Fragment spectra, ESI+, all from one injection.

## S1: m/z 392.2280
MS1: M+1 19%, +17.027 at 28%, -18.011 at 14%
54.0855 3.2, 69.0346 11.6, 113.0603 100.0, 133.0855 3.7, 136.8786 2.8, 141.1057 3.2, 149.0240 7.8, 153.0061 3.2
Tentatively C=C(C)C(=O)OCCOCCOCCOCCOCCOC(=O)C(=C)C or a related isomer (C18H30O8, [M+NH4]+). Confidence 0.52. tR 0.7 min. Collision energy 40.
Chance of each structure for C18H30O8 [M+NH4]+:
  C=C(C)C(=O)OCCOCCOCCOCCOCCOC(=O)C(=C)C 0.37
  not listed 0.63
Annotated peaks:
  69.0346 C4H5O+
  113.0603 C6H9O2+
  149.0240 C8H5O3+

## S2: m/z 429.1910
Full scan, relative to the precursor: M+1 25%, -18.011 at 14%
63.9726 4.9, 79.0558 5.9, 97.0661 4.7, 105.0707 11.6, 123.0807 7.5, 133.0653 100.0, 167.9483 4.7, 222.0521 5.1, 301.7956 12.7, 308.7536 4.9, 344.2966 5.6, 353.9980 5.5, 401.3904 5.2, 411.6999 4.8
Tentative composition C24H29O7+. A better scan would help confirm this. Confidence 0.86. tR 0.7 min. Collision energy 40.
Annotated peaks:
  97.0661 C6H9O+
  105.0707 C8H9+
  123.0807 C8H11O+
  133.0653 C9H9O+

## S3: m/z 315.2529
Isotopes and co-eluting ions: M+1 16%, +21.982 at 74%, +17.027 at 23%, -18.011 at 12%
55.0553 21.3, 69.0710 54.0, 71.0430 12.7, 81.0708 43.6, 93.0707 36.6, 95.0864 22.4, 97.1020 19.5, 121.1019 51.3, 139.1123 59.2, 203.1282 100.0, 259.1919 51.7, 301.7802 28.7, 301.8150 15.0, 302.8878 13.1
Tentatively Dibutyl sebacate, CCCCOC(=O)CCCCCCCCC(=O)OCCCC (C18H34O4, [M+H]+). Confidence 0.68. tR 0.7 min. Collision energy 40.
Chance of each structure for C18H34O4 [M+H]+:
  Dibutyl sebacate, CCCCOC(=O)CCCCCCCCC(=O)OCCCC 0.68
  1-O-butyl 10-O-(2-methylpropyl) decanedioate, CCCCOC(=O)CCCCCCCCC(=O)OCC(C)C 0.04
  not listed 0.28
Annotated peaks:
  55.0553 C4H7+
  69.0710 C5H9+
  81.0708 C6H9+
  93.0707 C7H9+
  95.0864 C7H11+
  97.1020 C7H13+
  121.1019 C9H13+
  139.1123 C9H15O+
  203.1282 C10H19O4+
  259.1919 C14H27O4+ (C4H8 lost)

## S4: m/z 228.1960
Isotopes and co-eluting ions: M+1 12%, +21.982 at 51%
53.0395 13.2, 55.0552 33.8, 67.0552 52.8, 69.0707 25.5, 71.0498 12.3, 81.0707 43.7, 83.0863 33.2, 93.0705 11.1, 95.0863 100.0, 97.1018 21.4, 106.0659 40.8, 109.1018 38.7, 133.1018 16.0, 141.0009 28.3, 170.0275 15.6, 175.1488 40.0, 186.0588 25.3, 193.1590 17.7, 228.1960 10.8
Ion C13H26NO2+, likely [M+H]+ of C13H25NO2; structure open. Confidence 0.82. tR 0.7 min. Collision energy 40.
Annotated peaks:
  53.0395 C4H5+
  55.0552 C4H7+
  67.0552 C5H7+
  69.0707 C5H9+
  71.0498 C4H7O+
  81.0707 C6H9+
  83.0863 C6H11+
  93.0705 C7H9+
  95.0863 C7H11+
  97.1018 C7H13+
  106.0659 C7H8N+
  109.1018 C8H13+
  133.1018 C10H13+ (C3H13NO2 lost)
  175.1488 C13H19+ (2 H2O + NH3 lost)
  193.1590 C13H21O+ (H2O + NH3 lost)
  228.1960 precursor

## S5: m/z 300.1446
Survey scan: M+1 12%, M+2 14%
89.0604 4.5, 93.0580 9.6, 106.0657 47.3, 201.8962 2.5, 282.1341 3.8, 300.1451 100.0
Formula candidates: C14H22NO6+ (score 0.89, explains 77%). If right, neutral C14H21NO6, [M+H]+. Assuming C14H22NO6+: peaks explained: 106.0657 C7H8N+, 89.0604 C4H9O2+. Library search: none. tR 0.7 min. Collision energy 40.

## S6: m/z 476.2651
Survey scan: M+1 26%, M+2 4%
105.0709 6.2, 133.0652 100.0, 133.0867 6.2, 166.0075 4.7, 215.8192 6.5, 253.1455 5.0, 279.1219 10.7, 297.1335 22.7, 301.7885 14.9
Tentative composition C26H38NO7+. Confidence 0.52. tR 0.7 min. Collision energy 40.
Annotated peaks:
  105.0709 C8H9+
  133.0652 C9H9O+
  253.1455 C14H21O4+

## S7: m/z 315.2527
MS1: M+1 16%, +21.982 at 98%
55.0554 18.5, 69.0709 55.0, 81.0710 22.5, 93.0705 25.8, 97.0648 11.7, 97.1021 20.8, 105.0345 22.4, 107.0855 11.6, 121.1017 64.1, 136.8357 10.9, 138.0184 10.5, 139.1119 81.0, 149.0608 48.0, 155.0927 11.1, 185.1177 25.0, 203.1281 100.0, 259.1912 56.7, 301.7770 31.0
[M+H]+ of C18H34O4, probably Dibutyl sebacate, CCCCOC(=O)CCCCCCCCC(=O)OCCCC. Class: Fatty Acyls. Confidence 0.86. tR 0.8 min. Collision energy 40.
Chance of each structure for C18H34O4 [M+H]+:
  Dibutyl sebacate, CCCCOC(=O)CCCCCCCCC(=O)OCCCC 0.86
  not listed 0.14
Annotated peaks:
  55.0554 C4H7+
  69.0709 C5H9+
  81.0710 C6H9+
  93.0705 C7H9+
  97.0648 C6H9O+
  97.1021 C7H13+
  105.0345 C7H5O+
  107.0855 C8H11+
  121.1017 C9H13+
  139.1119 C9H15O+
  185.1177 C10H17O3+
  203.1281 C10H19O4+
  259.1912 C14H27O4+ (C4H8 lost)

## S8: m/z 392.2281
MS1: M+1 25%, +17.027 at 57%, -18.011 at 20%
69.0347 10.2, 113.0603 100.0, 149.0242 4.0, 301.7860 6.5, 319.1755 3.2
Tentatively C=C(C)C(=O)OCCOCCOCCOCCOCCOC(=O)C(=C)C or a related isomer (C18H30O8, [M+NH4]+). Confidence 0.52. tR 0.8 min. Collision energy 40.
Chance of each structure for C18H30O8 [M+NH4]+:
  C=C(C)C(=O)OCCOCCOCCOCCOCCOC(=O)C(=C)C 0.37
  not listed 0.63
Annotated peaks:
  69.0347 C4H5O+
  113.0603 C6H9O2+
  149.0242 C8H5O3+

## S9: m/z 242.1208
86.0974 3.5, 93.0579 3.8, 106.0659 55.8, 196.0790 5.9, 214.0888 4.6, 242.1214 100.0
Ion C12H20NO2S+, likely [M+H]+ of C12H19NO2S; structure open. A better scan would help confirm this. Confidence 0.76. tR 0.8 min. Collision energy 40.
Annotated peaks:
  86.0974 C5H12N+
  106.0659 C7H8N+
  242.1214 precursor

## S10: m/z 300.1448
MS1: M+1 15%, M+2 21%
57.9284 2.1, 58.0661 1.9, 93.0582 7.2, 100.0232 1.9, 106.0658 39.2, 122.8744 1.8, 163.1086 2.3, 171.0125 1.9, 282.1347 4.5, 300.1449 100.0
Formula candidates: C14H22NO6+ (score 0.77, explains 57%). If right, neutral C14H21NO6, [M+H]+. Assuming C14H22NO6+: main product ions: 282.1347 C14H20NO5+, 106.0658 C7H8N+, 58.0661 C3H8N+. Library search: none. tR 0.8 min. Collision energy 40.

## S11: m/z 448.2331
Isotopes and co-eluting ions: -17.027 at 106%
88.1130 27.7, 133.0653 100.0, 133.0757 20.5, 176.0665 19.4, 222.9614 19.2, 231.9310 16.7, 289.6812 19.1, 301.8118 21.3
Ion formula C24H34NO7+; adduct and structure open. A better scan would help confirm this. Confidence 0.94. tR 0.8 min. Collision energy 40.
Annotated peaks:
  133.0653 C9H9O+

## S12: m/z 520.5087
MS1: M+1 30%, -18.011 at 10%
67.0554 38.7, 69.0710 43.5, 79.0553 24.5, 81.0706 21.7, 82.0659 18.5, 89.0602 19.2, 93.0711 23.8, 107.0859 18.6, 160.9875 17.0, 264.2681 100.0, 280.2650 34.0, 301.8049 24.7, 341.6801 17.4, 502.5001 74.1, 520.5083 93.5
Losses from the precursor: H2O to 502.5001. By mass alone: 107.0859 C8H11+, 89.0602 C4H9O2+, 82.0659 C5H8N+, 81.0706 C6H9+. No confident formula. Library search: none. tR 0.8 min. Collision energy 40.

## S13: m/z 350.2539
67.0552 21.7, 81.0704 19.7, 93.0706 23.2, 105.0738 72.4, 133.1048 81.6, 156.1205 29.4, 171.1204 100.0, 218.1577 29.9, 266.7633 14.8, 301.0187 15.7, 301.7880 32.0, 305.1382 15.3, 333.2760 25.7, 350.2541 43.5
By mass alone: 93.0706 C7H9+, 81.0704 C6H9+. No confident formula. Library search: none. tR 0.8 min. Collision energy 40.

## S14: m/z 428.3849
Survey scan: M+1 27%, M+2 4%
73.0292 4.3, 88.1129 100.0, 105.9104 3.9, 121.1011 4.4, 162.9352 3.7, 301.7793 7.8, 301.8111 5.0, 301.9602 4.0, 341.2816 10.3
Formula candidates: C24H50N3O3+ (score 0.79, explains 54%). If right, neutral C24H49N3O3, [M+H]+. Assuming C24H50N3O3+: fragment formulas: 341.2816 C19H37N2O3+, 121.1011 C9H13+, 88.1129 C5H14N+, 73.0292 C3H5O2+. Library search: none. tR 0.8 min. Collision energy 40.

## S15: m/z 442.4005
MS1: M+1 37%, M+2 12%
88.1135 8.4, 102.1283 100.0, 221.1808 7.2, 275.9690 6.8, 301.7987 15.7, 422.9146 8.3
By mass alone: 102.1283 C6H16N+. Formula candidates: C25H52N3O3+ (score 0.17, explains 40%). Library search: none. tR 0.8 min. Collision energy 40.

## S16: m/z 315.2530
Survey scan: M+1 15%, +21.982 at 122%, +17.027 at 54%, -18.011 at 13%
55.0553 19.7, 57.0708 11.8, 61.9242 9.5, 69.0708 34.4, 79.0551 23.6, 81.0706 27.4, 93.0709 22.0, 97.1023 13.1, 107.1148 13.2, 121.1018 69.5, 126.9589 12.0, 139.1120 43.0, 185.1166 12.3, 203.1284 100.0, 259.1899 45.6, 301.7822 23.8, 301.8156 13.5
[M+H]+ of C18H34O4, probably Dibutyl sebacate, CCCCOC(=O)CCCCCCCCC(=O)OCCCC. Class: Fatty Acyls. Confidence 0.87. tR 0.8 min. Collision energy 40.
Chance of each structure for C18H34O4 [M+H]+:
  Dibutyl sebacate, CCCCOC(=O)CCCCCCCCC(=O)OCCCC 0.87
  not listed 0.13
Annotated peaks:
  55.0553 C4H7+
  57.0708 C4H9+
  69.0708 C5H9+
  79.0551 C6H7+
  81.0706 C6H9+
  93.0709 C7H9+
  97.1023 C7H13+
  121.1018 C9H13+
  139.1120 C9H15O+
  203.1284 C10H19O4+

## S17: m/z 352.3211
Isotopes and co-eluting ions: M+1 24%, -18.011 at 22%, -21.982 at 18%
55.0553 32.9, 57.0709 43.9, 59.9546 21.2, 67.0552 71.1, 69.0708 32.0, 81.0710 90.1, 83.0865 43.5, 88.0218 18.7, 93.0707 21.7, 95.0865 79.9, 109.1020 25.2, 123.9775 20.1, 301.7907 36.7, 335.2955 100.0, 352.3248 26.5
Ion C22H42NO2+, likely [M+NH4]+ of C22H38O2; structure open. Class: Fatty Acyls. Confidence 0.86. tR 0.8 min. Collision energy 40.
Annotated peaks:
  55.0553 C4H7+
  57.0709 C4H9+
  67.0552 C5H7+
  69.0708 C5H9+
  81.0710 C6H9+
  83.0865 C6H11+
  93.0707 C7H9+
  95.0865 C7H11+
  109.1020 C8H13+
  335.2955 C22H39O2+ (NH3 lost)
  352.3248 precursor

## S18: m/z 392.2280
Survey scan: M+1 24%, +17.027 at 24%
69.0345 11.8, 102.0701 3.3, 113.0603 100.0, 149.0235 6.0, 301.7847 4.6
Tentatively C=C(C)C(=O)OCCOCCOCCOCCOCCOC(=O)C(=C)C or a related isomer (C18H30O8, [M+NH4]+). Confidence 0.52. tR 0.8 min. Collision energy 40.
Chance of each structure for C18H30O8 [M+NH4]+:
  C=C(C)C(=O)OCCOCCOCCOCCOCCOC(=O)C(=C)C 0.37
  not listed 0.63
Annotated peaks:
  69.0345 C4H5O+
  113.0603 C6H9O2+
  149.0235 C8H5O3+

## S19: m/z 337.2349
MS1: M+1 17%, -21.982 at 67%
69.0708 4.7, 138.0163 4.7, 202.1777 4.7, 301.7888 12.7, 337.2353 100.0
Tentative composition C18H34NaO4+. Another ion of the same compound would help confirm this. tR 0.9 min. Collision energy 40.

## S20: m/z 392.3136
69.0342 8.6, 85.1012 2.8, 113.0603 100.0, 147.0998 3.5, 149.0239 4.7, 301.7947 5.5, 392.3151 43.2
By mass alone: 113.0603 C6H9O2+, 69.0342 C4H5O+. Formula candidates: C22H43NNaO3+ (score 0.20, explains 72%). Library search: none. The spectrum may be mixed. tR 0.9 min. Collision energy 40.

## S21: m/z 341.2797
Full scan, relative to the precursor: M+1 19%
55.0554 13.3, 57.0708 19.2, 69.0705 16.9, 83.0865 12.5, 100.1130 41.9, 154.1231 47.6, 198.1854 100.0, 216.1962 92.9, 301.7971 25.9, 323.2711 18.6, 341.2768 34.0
Likely CUDA (internal standard), O=C(O)CCCCCCCCCCCNC(=O)NC1CCCCC1 or a close isomer (C19H36N2O3, [M+H]+). Class: Fatty Acyls. Confidence 0.89. tR 0.9 min. Collision energy 40.
Chance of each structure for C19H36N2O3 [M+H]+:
  CUDA (internal standard), O=C(O)CCCCCCCCCCCNC(=O)NC1CCCCC1 0.89
  not listed 0.11
Annotated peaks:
  55.0554 C4H7+
  57.0708 C4H9+
  69.0705 C5H9+
  83.0865 C6H11+
  100.1130 C6H14N+
  154.1231 C9H16NO+
  216.1962 C12H26NO2+
  323.2711 C19H35N2O2+ (H2O lost)

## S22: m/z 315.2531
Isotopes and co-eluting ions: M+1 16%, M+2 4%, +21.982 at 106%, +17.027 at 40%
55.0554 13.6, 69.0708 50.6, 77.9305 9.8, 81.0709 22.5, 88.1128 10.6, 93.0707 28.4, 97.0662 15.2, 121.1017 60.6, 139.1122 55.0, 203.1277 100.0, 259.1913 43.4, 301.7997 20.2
Tentatively Dibutyl sebacate, CCCCOC(=O)CCCCCCCCC(=O)OCCCC (C18H34O4, [M+H]+). Confidence 0.69. tR 0.9 min. Collision energy 40.
Chance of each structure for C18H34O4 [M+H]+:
  Dibutyl sebacate, CCCCOC(=O)CCCCCCCCC(=O)OCCCC 0.69
  1-O-butyl 10-O-(2-methylpropyl) decanedioate, CCCCOC(=O)CCCCCCCCC(=O)OCC(C)C 0.04
  not listed 0.27
Annotated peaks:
  55.0554 C4H7+
  69.0708 C5H9+
  81.0709 C6H9+
  93.0707 C7H9+
  97.0662 C6H9O+
  121.1017 C9H13+
  139.1122 C9H15O+
  259.1913 C14H27O4+ (C4H8 lost)

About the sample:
Source: Homo sapiens; Rickettsia parkeri
Instrument: Thermo Q Exactive HF hybrid Orbitrap
Run details: material: A549 cells; time: 4 days; strain: A549; treatment: Rickettsia parkeri infection
Data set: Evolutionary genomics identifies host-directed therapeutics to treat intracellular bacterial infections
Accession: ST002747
